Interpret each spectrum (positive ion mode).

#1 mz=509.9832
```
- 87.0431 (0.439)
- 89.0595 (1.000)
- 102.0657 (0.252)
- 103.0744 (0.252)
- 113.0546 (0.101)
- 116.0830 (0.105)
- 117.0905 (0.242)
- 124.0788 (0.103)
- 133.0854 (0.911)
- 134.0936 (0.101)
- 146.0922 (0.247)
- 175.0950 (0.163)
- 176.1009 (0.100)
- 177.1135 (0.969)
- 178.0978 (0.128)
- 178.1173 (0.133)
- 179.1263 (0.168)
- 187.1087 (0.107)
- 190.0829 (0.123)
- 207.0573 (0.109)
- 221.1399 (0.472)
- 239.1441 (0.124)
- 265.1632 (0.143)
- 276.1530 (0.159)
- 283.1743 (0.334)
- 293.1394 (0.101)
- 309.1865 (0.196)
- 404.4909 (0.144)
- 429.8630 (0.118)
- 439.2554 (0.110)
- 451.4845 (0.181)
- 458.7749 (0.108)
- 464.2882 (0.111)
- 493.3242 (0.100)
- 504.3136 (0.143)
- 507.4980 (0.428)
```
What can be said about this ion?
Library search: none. Formula: undetermined. Low-mass fragments fit 89.0595 C4H9O2+, 87.0431 C4H7O2+. Often a marker: 89.0595 (polyethylene glycol unit); isomers are possible. tR 301 s.

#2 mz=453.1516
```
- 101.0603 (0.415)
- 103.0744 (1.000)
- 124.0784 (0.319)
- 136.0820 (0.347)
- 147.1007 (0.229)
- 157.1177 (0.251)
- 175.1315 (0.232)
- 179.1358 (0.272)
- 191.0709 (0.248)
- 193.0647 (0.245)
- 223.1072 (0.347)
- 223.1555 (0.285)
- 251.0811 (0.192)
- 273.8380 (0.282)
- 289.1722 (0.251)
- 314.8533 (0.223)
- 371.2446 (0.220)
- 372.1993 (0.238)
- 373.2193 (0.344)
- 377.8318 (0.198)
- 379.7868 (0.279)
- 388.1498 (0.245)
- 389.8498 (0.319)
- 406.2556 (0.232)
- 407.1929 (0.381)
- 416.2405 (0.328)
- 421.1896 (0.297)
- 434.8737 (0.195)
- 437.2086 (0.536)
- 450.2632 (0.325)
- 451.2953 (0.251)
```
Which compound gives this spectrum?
Tentative composition C23H26NaO8+. tR 312 s.

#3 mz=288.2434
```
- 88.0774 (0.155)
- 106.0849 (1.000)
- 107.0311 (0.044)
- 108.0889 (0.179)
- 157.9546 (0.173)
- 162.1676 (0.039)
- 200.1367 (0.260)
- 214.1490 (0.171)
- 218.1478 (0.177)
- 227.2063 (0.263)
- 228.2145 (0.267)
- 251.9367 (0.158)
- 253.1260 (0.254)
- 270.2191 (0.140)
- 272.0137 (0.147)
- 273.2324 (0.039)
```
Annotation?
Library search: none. Formula: undetermined. Low-mass fragments fit 88.0774 C4H10NO+. tR 315 s.

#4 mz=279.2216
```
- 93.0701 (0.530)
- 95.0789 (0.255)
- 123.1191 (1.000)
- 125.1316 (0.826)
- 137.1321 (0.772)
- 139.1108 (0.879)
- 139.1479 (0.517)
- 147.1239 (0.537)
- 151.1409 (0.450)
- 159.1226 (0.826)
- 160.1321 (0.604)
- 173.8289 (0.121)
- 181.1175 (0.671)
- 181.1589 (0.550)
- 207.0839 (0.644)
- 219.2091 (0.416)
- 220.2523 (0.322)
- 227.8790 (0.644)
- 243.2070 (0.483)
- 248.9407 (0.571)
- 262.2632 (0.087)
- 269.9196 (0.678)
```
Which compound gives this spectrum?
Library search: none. Formula: undetermined. Low-mass fragments fit 147.1239 C5H15N4O+. tR 355 s.

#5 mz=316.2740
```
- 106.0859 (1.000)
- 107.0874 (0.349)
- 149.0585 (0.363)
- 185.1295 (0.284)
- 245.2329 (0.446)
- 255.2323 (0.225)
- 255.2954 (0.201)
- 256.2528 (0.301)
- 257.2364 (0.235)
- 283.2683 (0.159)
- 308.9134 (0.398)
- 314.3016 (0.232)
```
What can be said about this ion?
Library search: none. Formula: undetermined. Neutral losses: C2H4O2 to 256.2528. Low-mass fragments fit 106.0859 C4H12NO2+. tR 357 s.

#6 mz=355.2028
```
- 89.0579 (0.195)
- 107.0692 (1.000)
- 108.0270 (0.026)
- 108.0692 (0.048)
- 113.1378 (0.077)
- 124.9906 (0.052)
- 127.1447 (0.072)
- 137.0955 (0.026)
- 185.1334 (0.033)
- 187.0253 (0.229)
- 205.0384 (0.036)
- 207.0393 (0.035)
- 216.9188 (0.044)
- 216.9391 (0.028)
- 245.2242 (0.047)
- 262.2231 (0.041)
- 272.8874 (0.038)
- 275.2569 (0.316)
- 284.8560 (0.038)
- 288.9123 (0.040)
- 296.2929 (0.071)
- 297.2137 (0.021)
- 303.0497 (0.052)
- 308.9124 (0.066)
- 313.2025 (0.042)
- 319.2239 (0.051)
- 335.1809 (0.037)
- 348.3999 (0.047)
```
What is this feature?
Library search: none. Formula: undetermined. Low-mass fragments fit 107.0692 C4H11O3+, 89.0579 C4H9O2+. Often a marker: 89.0579 (polyethylene glycol unit); isomers are possible. tR 361 s.

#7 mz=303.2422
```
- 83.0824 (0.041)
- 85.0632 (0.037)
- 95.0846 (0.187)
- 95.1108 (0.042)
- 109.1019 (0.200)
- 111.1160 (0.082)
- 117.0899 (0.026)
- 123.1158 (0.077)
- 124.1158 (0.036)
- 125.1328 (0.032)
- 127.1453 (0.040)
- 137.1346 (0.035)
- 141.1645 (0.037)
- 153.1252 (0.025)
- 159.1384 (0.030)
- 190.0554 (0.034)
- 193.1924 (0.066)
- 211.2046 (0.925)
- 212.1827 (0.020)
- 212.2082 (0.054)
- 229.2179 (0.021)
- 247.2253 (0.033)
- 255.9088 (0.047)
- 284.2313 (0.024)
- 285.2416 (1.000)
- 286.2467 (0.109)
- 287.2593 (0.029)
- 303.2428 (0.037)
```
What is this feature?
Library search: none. Formula: undetermined. Low-mass fragments fit 111.1160 C8H15+, 109.1019 C8H13+. tR 392 s.

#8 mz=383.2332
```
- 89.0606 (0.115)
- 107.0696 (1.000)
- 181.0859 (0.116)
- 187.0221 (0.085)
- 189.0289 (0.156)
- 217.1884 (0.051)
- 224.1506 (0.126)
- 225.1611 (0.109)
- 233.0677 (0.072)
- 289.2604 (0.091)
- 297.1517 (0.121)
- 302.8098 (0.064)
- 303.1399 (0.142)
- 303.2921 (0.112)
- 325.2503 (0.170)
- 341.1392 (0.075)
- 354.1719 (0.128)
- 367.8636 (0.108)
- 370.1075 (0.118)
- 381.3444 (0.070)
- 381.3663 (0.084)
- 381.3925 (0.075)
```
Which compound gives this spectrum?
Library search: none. Formula candidates: C23H31N2O3+, score 0.12. Low-mass fragments fit 107.0696 C4H11O3+, 89.0606 C4H9O2+. tR 413 s.

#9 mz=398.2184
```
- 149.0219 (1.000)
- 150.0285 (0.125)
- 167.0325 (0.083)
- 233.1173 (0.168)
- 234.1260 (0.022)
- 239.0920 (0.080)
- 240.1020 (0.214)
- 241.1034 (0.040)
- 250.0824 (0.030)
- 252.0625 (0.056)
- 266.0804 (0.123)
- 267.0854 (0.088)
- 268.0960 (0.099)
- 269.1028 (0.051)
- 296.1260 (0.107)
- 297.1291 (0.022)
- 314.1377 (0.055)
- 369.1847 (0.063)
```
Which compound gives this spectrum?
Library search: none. Formula: undetermined. tR 425 s.

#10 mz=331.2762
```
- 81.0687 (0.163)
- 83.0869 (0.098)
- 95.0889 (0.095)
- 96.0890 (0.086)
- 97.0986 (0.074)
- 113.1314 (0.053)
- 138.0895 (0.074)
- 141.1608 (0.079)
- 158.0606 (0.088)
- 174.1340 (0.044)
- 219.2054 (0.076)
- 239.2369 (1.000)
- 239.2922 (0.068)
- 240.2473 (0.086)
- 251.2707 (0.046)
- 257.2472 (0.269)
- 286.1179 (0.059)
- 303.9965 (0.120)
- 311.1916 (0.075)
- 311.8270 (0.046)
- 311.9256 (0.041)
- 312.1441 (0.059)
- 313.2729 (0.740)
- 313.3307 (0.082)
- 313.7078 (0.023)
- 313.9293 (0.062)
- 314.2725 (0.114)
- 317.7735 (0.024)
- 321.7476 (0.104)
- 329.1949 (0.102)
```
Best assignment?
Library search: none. Formula: undetermined. Low-mass fragments fit 113.1314 C8H17+, 83.0869 C6H11+. tR 426 s.

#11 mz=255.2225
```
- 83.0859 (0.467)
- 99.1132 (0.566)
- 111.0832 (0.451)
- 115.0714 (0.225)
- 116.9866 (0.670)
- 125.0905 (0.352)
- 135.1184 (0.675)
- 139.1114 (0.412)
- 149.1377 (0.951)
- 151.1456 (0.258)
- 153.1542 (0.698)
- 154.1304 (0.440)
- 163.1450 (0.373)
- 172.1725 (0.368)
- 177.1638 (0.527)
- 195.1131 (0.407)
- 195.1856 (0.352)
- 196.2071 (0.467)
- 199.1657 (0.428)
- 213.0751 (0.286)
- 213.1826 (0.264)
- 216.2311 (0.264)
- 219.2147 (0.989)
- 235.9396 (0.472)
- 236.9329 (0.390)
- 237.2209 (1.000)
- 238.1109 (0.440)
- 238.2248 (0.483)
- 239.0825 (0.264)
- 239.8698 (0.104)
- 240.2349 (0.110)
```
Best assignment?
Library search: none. Formula: undetermined. tR 428 s.

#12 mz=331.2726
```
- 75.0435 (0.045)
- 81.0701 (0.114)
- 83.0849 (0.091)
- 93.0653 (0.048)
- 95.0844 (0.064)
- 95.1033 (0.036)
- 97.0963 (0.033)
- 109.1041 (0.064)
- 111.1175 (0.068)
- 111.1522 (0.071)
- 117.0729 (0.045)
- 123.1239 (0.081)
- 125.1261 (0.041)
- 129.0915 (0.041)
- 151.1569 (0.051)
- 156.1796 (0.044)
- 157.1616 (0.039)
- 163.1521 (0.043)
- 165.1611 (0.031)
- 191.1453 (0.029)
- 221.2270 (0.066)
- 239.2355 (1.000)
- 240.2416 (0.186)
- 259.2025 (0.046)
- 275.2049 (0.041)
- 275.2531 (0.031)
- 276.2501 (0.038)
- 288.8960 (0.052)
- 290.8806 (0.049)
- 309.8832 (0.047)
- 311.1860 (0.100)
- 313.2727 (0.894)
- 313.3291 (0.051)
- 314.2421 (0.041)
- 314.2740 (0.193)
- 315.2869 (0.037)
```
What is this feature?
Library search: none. Formula: undetermined. Low-mass fragments fit 111.1175 C8H15+, 83.0849 C6H11+. tR 432 s.

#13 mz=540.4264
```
- 87.0445 (0.058) "C4H7O2+"
- 98.1019 (0.132)
- 121.0982 (0.096)
- 133.0855 (0.476)
- 134.0839 (0.080)
- 156.0703 (0.148)
- 169.1883 (0.071)
- 177.1135 (0.236)
- 223.1479 (0.126) "C17H19+"
- 285.2750 (0.123)
- 312.2835 (0.088)
- 318.2118 (0.128)
- 327.2004 (0.082)
- 327.7538 (0.107)
- 331.3369 (0.039)
- 335.8217 (0.171)
- 356.8625 (0.102)
- 370.2630 (0.061) "C20H36NO5+"
- 372.0942 (0.098)
- 386.4738 (0.105)
- 402.8422 (0.080)
- 403.2347 (0.141)
- 432.0507 (0.108)
- 433.1705 (0.111)
- 446.1452 (0.095)
- 460.3117 (0.067)
- 477.3621 (0.120) "C29H49O5+"
- 515.0258 (0.058)
- 521.0087 (0.093)
- 521.3843 (0.148)
- 523.4230 (1.000)
- 524.4124 (0.117)
- 524.8406 (0.104)
- 525.3013 (0.059)
- 525.4239 (0.129)
- 535.0995 (0.128)
```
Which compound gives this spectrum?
Tentative composition C31H58NO6+. Confidence 0.59. tR 439 s.

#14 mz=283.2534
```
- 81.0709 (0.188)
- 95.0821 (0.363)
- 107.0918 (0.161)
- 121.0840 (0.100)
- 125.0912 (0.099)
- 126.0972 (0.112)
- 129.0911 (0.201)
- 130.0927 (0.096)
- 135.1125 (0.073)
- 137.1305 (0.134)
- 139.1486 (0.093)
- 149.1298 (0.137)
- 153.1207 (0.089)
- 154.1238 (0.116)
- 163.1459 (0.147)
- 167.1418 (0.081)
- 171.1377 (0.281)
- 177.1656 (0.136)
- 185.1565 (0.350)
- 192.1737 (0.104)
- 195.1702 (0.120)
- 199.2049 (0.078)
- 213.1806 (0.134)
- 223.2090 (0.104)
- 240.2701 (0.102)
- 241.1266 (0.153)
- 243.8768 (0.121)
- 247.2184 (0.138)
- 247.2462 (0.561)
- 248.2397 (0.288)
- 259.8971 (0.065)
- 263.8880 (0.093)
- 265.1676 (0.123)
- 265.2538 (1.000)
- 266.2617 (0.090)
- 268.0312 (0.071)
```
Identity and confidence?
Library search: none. Formula: undetermined. Low-mass fragments fit 81.0709 C6H9+. tR 463 s.

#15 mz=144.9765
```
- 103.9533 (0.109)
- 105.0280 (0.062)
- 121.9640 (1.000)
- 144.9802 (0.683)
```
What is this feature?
Likely inorganic or metal-containing ion. A better scan would help confirm this. Confidence 0.76. tR 521 s.

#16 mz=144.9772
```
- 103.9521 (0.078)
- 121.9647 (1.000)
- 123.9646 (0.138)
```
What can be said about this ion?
Likely inorganic or metal-containing ion. A better scan would help confirm this. Confidence 0.72. tR 556 s.

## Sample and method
Source: Homo sapiens
Mass spectrometer: maXis
Preparation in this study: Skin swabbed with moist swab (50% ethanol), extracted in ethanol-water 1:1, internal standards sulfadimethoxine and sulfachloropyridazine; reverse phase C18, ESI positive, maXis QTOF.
Extract: ethanol-water 1:1
Clinical group: healthy
Method: C18 reverse phase, ESI positive, maXis
Material: facial skin swab
Project: Shiseido skin samples
